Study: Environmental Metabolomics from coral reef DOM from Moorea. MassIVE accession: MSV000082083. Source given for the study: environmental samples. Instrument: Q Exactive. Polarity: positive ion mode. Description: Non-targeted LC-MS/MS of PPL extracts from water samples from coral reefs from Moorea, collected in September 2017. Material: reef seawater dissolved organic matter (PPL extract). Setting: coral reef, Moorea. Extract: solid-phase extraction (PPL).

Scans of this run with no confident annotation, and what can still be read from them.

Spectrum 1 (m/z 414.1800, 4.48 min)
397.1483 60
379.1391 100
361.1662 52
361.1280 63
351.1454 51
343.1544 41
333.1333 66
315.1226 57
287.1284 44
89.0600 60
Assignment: Reads as metal adduct ion. Estimated probability 0.60.

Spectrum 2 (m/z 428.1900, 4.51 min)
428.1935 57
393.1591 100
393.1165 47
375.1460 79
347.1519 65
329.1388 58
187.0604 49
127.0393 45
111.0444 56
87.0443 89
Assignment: By mass alone: 127.0393 C6H7O3+, 111.0444 C6H7O2+, 87.0443 C4H7O2+. No confident formula. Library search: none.

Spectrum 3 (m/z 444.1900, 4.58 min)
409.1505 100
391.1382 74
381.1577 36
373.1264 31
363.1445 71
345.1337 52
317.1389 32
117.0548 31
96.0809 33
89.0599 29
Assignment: By mass alone: 117.0548 C5H9O3+, 96.0809 C6H10N+, 89.0599 C4H9O2+. Often a marker: 89.0599 (polyethylene glycol unit); isomers are possible. No confident formula. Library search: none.

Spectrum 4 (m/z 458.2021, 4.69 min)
423.1697 83
405.1562 80
387.1401 44
377.1617 52
377.1191 42
359.1495 47 C20H23O6+ (loss of CH9NO4)
345.1332 40 C19H21O6+ (loss of C2H11NO4)
125.0598 47 C7H9O2+
114.0915 64
89.0599 100 C4H9O2+
Assignment: The ion is C21H32NO10+. A better scan would help confirm this. Estimated probability 0.94.

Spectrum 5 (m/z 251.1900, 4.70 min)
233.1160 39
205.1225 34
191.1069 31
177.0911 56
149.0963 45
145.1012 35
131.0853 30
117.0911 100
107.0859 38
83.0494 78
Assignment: No confident formula. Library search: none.

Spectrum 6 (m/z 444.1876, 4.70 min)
427.1617 23 C20H27O10+ (loss of NH3)
409.1477 43
399.2606 36
391.1365 35
363.1441 30 C19H23O7+ (loss of CH7NO3)
133.0861 63 C6H13O3+
117.0547 37 C5H9O3+
99.0807 26 C6H11O+
99.0442 100 C5H7O2+
89.0599 62 C4H9O2+
Assignment: Ion C20H30NO10+, likely [M+NH4]+ of C20H26O10; structure open. A better scan would help confirm this. Estimated probability 0.91.

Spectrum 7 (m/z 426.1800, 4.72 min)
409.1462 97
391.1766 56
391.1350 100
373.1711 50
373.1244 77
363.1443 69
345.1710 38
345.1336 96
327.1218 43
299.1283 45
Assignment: No confident formula. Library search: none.

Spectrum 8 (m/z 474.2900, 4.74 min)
447.3444 20
439.1621 29
421.1469 36
403.1390 20
393.1565 22
157.0862 20 C8H13O3+
133.0862 40 C6H13O3+
127.0758 37 C7H11O2+
89.0599 49 C4H9O2+
87.0443 100 C4H7O2+
Assignment: Ion C20H44NO11+, likely [M+NH4]+ of C20H40O11; structure open. A better scan would help confirm this. Estimated probability 0.84.
